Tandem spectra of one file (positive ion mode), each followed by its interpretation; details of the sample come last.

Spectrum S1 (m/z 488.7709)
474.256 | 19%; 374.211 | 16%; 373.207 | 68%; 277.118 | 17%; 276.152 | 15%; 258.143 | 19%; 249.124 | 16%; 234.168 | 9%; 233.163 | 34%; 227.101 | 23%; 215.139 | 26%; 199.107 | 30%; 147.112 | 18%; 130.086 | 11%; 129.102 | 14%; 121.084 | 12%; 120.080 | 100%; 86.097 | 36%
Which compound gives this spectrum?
Low-mass fragments fit 147.112 C6H15N2O2+, 120.080 C8H10N+, 86.097 C5H12N+. Possible markers: 120.080 (phenylalanine immonium), 86.097 (leucine or isoleucine immonium). Retention 3.4 min.

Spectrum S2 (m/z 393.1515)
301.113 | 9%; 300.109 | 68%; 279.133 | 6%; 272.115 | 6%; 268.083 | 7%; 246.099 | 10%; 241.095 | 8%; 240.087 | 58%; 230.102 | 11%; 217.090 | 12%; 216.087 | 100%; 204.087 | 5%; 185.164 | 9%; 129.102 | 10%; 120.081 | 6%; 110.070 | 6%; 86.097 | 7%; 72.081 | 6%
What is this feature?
[M+H]+ of C16H20N6O6; best candidate, uncertain: COC(=O)NC(C(=O)OC)C(O)Cc1c(C)nc2n(C)c3nc[nH]c3c(=O)n12. Retention 2.9 min.
Peaks: 72.081: C4H10N+ | 110.070: C5H8N3+ | 120.081: C8H10N+ | 129.102: C6H13N2O+ | 246.099: C11H12N5O2+ | 268.083: C13H10N5O2+ | 300.109: C14H14N5O3+ (C2H7NO3 lost)
Candidates for C16H20N6O6 [M+H]+, with the chance of each: COC(=O)NC(C(=O)OC)C(O)Cc1c(C)nc2n(C)c3nc[nH]c3c(=O)n12 (0.64) | COC(=O)NC(CC(O)c1c(C)nc2n(C)c3nc[nH]c3c(=O)n12)C(=O)OC (in silico) (0.03) | none of these (0.33)

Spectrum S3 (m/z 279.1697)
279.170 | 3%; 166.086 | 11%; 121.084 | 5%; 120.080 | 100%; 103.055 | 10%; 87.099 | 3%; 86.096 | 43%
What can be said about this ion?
Tentatively H-Phe-Leu-OH, CC(C)CC(NC(=O)C(N)Cc1ccccc1)C(=O)O or a related isomer (C15H22N2O3, [M+H]+). Class: Carboxylic acids and derivatives. Retention 3.1 min.
Peaks: 86.096: C5H12N+ | 103.055: C8H7+ | 120.080: C8H10N+ | 166.086: C9H12NO2+ | 279.170: precursor

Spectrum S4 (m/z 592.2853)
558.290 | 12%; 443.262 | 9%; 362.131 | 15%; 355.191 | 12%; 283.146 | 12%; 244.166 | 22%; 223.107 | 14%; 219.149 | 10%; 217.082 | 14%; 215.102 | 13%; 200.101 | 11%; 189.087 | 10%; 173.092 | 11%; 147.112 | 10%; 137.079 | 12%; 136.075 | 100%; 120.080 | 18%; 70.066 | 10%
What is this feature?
Low-mass fragments fit 147.112 C6H15N2O2+, 120.080 C8H10N+. Possible markers: 120.080 (phenylalanine immonium). Retention 3.1 min.

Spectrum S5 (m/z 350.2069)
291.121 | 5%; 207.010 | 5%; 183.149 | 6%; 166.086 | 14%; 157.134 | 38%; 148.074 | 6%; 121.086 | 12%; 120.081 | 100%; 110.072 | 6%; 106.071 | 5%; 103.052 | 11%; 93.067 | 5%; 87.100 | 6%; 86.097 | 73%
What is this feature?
Tentatively Ile-Ala-Phe, CCC(C)C(N)C(=O)NC(C)C(=O)NC(Cc1ccccc1)C(=O)O or a related isomer (C18H27N3O4, [M+H]+). Class: Polypeptides. Retention 3.4 min.
Peaks: 86.097: C5H12N+ | 120.081: C8H10N+ | 157.134: C8H17N2O+ | 166.086: C9H12NO2+ | 183.149: C10H19N2O+
Candidates for C18H27N3O4 [M+H]+, with the chance of each: Ile-Ala-Phe, CCC(C)C(N)C(=O)NC(C)C(=O)NC(Cc1ccccc1)C(=O)O (0.68) | Leu-Ala-Phe, CC(C)CC(N)C(=O)NC(C)C(=O)NC(Cc1ccccc1)C(=O)O (0.06) | none of these (0.26)

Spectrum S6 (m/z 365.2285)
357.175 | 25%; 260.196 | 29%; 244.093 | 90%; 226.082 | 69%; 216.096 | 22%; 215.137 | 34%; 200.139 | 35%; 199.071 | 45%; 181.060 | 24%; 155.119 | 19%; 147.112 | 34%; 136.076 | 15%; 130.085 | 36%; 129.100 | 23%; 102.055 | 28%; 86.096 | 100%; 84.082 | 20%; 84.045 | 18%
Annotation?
Low-mass fragments fit 155.119 C8H15N2O+, 102.055 C4H8NO2+, 86.096 C5H12N+, 84.045 C4H6NO+. Possible markers: 86.096 (leucine or isoleucine immonium), 84.045 (glutamate or glutamine fragment). Retention 3.0 min.

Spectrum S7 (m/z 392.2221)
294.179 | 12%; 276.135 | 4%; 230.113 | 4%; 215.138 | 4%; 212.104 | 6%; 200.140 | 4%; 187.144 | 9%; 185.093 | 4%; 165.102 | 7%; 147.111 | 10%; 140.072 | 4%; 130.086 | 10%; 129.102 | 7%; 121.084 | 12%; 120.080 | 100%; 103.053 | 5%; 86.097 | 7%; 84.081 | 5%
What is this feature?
Low-mass fragments fit 147.111 C6H15N2O2+, 120.080 C8H10N+, 86.097 C5H12N+, 84.081 C5H10N+. Possible markers: 120.080 (phenylalanine immonium). Retention 3.4 min.

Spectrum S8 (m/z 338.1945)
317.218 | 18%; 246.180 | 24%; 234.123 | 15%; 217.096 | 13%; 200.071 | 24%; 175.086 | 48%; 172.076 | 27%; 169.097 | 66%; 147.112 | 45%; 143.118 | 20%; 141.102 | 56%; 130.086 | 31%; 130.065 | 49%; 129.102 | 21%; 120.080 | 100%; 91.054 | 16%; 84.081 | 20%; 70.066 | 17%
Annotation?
Low-mass fragments fit 143.118 C7H15N2O+, 130.065 C9H8N+, 120.080 C8H10N+, 91.054 C7H7+, 84.081 C5H10N+, 70.066 C4H8N+. Possible markers: 130.065 (indole methylene), 120.080 (phenylalanine immonium), 91.054 (benzyl or tropylium). Retention 2.8 min.

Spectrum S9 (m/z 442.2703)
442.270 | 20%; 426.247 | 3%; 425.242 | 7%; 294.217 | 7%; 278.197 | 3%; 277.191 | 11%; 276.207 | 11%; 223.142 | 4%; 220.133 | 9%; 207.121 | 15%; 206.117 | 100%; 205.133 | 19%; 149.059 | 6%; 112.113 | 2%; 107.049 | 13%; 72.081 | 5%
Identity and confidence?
C25H36N3O4+; most likely C25H35N3O4 as [M+H]+. No structure assigned. Class: Phenols. Retention 3.2 min.
Peaks: 72.081: C4H10N+ | 107.049: C7H7O+ | 149.059: C9H9O2+ | 205.133: C12H17N2O+ | 206.117: C12H16NO2+ | 220.133: C13H18NO2+ | 223.142: C12H19N2O2+ | 276.207: C16H26N3O+ | 277.191: C16H25N2O2+ | 294.217: C16H28N3O2+ | 425.242: C25H33N2O4+ (NH3 lost) | 442.270: precursor
Candidates for C25H35N3O4 [M+H]+, with the chance of each: NCCCCN(CCCNC(=O)CCc1ccc(O)cc1)C(=O)CCc1ccc(O)cc1 (in silico) (0.11) | O=C(CCc1ccc(O)cc1)NCCCCNCCCNC(=O)CCc1ccc(O)cc1 (in silico) (0.05) | none of these (0.84)

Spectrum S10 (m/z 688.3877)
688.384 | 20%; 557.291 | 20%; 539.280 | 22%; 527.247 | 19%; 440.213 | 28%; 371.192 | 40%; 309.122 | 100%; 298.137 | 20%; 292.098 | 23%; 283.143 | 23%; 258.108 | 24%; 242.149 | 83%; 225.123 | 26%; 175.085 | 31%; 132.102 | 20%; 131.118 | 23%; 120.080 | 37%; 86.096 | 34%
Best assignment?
Tentative composition C30H54N7O11+. Retention 3.2 min.
Peaks: 86.096: C5H12N+ | 120.080: C8H10N+ | 131.118: C6H15N2O+ | 132.102: C6H14NO2+ | 175.085: C10H11N2O+ | 225.123: C11H17N2O3+ | 242.149: C11H20N3O3+ | 283.143: C17H19N2O2+ | 309.122: C18H17N2O3+ | 688.384: precursor

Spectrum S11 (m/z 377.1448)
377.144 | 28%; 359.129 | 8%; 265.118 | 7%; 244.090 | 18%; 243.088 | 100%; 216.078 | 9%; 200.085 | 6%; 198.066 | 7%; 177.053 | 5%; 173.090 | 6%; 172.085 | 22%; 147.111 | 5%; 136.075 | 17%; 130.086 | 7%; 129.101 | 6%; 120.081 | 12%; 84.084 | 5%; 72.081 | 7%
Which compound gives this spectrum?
Likely Riboflavin, Cc1cc2nc3c(=O)[nH]c(=O)nc-3n(CC(O)C(O)C(O)CO)c2cc1C (C17H20N4O6, [M+H]+). Class: Pteridines and derivatives. Retention 2.9 min.
Peaks: 72.081: C4H10N+ | 120.081: C8H10N+ | 129.101: C6H13N2O+ | 130.086: C6H12NO2+ | 136.075: C8H10NO+ | 147.111: C6H15N2O2+ | 172.085: C10H10N3+ | 198.066: C11H8N3O+ | 243.088: C12H11N4O2+ | 265.118: C13H17N2O4+ | 377.144: precursor
Candidates for C17H20N4O6 [M+H]+, with the chance of each: Riboflavin, Cc1cc2nc3c(=O)[nH]c(=O)nc-3n(CC(O)C(O)C(O)CO)c2cc1C (0.89) | none of these (0.11)

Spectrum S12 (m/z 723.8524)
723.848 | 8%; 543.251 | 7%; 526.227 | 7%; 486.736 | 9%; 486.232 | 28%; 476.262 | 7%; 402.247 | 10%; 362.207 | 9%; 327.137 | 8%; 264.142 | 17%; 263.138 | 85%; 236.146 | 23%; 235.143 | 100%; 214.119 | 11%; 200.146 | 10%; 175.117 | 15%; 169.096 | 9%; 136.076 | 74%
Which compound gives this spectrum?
Low-mass fragments fit 136.076 C8H10NO+. Possible markers: 136.076 (tyrosine immonium). Retention 2.9 min.

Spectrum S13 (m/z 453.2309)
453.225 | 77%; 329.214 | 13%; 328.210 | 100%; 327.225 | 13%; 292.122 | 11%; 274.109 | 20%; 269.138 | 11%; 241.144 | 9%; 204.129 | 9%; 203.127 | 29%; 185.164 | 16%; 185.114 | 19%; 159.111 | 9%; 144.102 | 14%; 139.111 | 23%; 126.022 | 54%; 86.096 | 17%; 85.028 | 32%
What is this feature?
Low-mass fragments fit 144.102 C7H14NO2+, 86.096 C5H12N+, 85.028 C4H5O2+. Possible markers: 86.096 (leucine or isoleucine immonium). Retention 3.1 min.

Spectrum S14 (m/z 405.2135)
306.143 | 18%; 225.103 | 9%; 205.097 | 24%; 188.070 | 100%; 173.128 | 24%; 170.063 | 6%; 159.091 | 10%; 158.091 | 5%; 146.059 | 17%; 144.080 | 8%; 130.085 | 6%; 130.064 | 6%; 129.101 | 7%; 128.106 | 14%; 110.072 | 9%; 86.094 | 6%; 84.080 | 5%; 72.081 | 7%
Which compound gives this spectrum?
Likely CC(C)C(N)C(=O)NC(C(=O)NC(Cc1c[nH]c2ccccc12)C(=O)O)C(C)O or a close isomer (C20H28N4O5, [M+H]+). Retention 3.1 min.
Peaks: 72.081: C4H10N+ | 84.080: C5H10N+ | 110.072: C5H8N3+ | 128.106: C7H14NO+ | 130.064: C9H8N+ | 130.085: C6H12NO2+ | 144.080: C10H10N+ | 146.059: C9H8NO+ | 158.091: C6H12N3O2+ | 159.091: C10H11N2+ | 173.128: C8H17N2O2+ | 188.070: C11H10NO2+ | 205.097: C11H13N2O2+ | 306.143: C15H20N3O4+ (C5H9NO lost)
Candidates for C20H28N4O5 [M+H]+, with the chance of each: CC(C)C(N)C(=O)NC(C(=O)NC(Cc1c[nH]c2ccccc12)C(=O)O)C(C)O (0.71) | none of these (0.29)

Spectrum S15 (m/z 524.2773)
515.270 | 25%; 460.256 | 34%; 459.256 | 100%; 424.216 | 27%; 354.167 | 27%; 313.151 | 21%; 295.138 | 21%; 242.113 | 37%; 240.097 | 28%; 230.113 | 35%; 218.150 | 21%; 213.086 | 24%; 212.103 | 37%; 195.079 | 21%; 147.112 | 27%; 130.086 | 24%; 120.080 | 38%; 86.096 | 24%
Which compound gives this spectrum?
Low-mass fragments fit 120.080 C8H10N+, 86.096 C5H12N+. Possible markers: 120.080 (phenylalanine immonium), 86.096 (leucine or isoleucine immonium). Retention 3.2 min.

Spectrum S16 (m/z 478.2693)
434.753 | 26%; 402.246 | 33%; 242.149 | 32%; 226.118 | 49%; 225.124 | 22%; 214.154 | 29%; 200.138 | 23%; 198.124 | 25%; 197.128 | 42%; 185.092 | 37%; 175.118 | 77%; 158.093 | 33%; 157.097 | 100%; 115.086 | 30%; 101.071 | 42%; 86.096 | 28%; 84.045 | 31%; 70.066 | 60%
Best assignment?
Low-mass fragments fit 115.086 C5H11N2O+, 101.071 C4H9N2O+, 86.096 C5H12N+, 84.045 C4H6NO+, 70.066 C4H8N+. Possible markers: 86.096 (leucine or isoleucine immonium), 84.045 (glutamate or glutamine fragment), 70.066 (proline immonium). Retention 2.9 min.

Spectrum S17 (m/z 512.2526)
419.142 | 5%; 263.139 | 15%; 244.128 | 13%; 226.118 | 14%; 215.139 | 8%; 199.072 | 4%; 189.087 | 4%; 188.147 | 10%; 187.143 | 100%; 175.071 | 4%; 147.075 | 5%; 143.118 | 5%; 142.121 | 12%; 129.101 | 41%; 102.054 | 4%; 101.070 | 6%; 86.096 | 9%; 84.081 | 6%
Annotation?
Low-mass fragments fit 147.075 C5H11N2O3+, 101.070 C4H9N2O+, 86.096 C5H12N+, 84.081 C5H10N+. Retention 3.0 min.

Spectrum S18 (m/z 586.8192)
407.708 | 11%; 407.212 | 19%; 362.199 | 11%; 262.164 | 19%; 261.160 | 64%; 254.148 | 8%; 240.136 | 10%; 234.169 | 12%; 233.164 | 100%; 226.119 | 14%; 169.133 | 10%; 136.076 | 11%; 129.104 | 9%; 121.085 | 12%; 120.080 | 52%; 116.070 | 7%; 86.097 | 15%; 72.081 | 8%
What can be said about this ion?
Low-mass fragments fit 120.080 C8H10N+, 116.070 C5H10NO2+, 86.097 C5H12N+, 72.081 C4H10N+. Possible markers: 120.080 (phenylalanine immonium), 86.097 (leucine or isoleucine immonium). Retention 3.1 min.

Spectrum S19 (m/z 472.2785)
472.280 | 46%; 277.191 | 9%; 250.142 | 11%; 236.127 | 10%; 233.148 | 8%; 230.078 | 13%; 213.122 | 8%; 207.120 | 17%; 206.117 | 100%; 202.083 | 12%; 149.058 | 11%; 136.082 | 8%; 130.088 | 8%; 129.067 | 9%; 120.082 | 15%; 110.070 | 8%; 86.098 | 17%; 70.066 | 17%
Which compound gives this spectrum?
C26H38N3O5+; most likely C26H37N3O5 as [M+H]+. No structure assigned. Class: Phenols. This scan alone may not settle the call. Retention 3.3 min.
Peaks: 70.066: C4H8N+ | 149.058: C7H7N3O+• | 206.117: C12H16NO2+ | 213.122: C10H17N2O3+ | 230.078: C8H12N3O5+ | 233.148: C10H21N2O4+ | 236.127: C13H18NO3+ | 250.142: C14H20NO3+ | 277.191: C16H25N2O2+ | 472.280: precursor
Candidates for C26H37N3O5 [M+H]+, with the chance of each: COc1cc(CCC(=O)NCCCCNCCCNC(=O)CCc2ccc(O)cc2)ccc1O (in silico) (0.14) | none of these (0.86)

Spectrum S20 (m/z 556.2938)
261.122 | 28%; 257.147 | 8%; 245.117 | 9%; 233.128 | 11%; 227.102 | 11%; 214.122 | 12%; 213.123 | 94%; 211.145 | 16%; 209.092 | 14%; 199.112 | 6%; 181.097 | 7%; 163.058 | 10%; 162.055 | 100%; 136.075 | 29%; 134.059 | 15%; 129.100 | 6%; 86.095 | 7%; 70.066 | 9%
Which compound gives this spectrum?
C25H42N5O9+; most likely C25H41N5O9 as [M+H]+. No structure assigned. This scan alone may not settle the call. Retention 2.9 min.
Peaks: 70.066: C4H8N+ | 86.095: C5H12N+ | 134.059: C8H8NO+ | 136.075: C8H10NO+ | 162.055: C9H8NO2+ | 181.097: C9H13N2O2+ | 199.112: C14H15O+ | 209.092: C10H13N2O3+ | 211.145: C11H19N2O2+ | 213.123: C10H17N2O3+ | 214.122: C14H16NO+ | 227.102: C10H15N2O4+ | 233.128: C13H17N2O2+ | 245.117: C15H17O3+ | 261.122: C14H17N2O3+
Candidates for C25H41N5O9 [M+H]+, with the chance of each: CC(=O)NC(C(=O)NC(C(=O)NC(C(=O)N1CCCC1C(=O)N1CCCC1C(=O)O)C(C)C)C(C)O)C(C)O (in silico) (0.17) | none of these (0.83)

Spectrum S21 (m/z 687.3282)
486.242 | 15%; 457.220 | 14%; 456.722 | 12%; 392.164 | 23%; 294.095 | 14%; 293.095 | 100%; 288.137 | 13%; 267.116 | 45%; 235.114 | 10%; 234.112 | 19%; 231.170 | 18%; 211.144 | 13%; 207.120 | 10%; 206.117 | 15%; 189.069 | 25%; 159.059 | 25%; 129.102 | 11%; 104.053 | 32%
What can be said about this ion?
Tentative formulas, best first: C40H51N2O4S2+ 0.22. Retention 3.3 min.

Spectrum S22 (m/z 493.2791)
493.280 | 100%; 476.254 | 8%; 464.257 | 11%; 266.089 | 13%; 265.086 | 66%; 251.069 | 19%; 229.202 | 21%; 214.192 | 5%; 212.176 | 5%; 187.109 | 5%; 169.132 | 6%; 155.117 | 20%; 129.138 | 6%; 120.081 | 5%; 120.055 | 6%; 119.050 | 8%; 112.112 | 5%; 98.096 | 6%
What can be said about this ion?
Tentatively O=C1CC2NCCCNCCCCN(CCCN1)C(=O)C1c3c(cccc32)OC1c1ccc(O)cc1 or a related isomer (C28H36N4O4, [M+H]+). Retention 3.1 min.
Peaks: 98.096: C6H12N+ | 112.112: C7H14N+ | 120.055: C6H6N3+ | 120.081: C8H10N+ | 129.138: C7H17N2+ | 155.117: C8H15N2O+ | 212.176: C11H22N3O+ | 229.202: C11H25N4O+ | 251.069: C16H11O3+ | 265.086: C17H13O3+ | 476.254: C28H34N3O4+ (NH3 lost) | 493.280: precursor
Candidates for C28H36N4O4 [M+H]+, with the chance of each: O=C1C2c3cc(ccc3OC2c2ccc(O)cc2)C2CC(O)=NCCCN1CCCCNCCCN2 (0.27) | O=C1CC2NCCCNCCCCN(CCCN1)C(=O)C=Cc1ccc(O)c(c1)Oc1ccc2cc1 (0.15) | O=C1CC2NCCCNCCCCN(CCCN1)C(=O)C1c3c(cccc32)OC1c1ccc(O)cc1 (0.14) | none of these (0.44)

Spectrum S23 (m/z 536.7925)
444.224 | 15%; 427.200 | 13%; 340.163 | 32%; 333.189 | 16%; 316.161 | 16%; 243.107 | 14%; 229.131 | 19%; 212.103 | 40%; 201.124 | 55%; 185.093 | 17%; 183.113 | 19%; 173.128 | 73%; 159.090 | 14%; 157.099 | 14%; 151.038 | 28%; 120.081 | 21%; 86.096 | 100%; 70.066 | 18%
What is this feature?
Low-mass fragments fit 120.081 C8H10N+, 86.096 C5H12N+, 70.066 C4H8N+. Possible markers: 120.081 (phenylalanine immonium), 86.096 (leucine or isoleucine immonium), 70.066 (proline immonium). Retention 3.4 min.

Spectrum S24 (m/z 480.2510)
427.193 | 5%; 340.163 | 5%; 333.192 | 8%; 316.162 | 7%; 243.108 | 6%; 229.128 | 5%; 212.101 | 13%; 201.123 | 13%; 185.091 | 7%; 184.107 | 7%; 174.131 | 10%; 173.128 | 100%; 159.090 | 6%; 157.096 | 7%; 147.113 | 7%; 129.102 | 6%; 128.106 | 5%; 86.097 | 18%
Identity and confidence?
Tentative formulas, best first: C24H38N3O5S+ 0.08. Low-mass fragments fit 86.097 C5H12N+. Possible markers: 86.097 (leucine or isoleucine immonium). Retention 3.0 min.

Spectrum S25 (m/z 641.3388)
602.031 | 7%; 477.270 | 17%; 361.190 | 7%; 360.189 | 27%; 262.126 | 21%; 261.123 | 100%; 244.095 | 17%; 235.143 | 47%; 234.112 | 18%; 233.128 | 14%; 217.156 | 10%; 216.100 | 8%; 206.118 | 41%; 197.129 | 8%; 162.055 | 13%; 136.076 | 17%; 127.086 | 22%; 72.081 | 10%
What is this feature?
Low-mass fragments fit 136.076 C8H10NO+, 72.081 C4H10N+. Possible markers: 136.076 (tyrosine immonium). Retention 2.9 min.

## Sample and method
Species: Acinonyx jubatus
Mass spectrometer: maXis
Material: feces
Treatment: Special Beef diet
Health: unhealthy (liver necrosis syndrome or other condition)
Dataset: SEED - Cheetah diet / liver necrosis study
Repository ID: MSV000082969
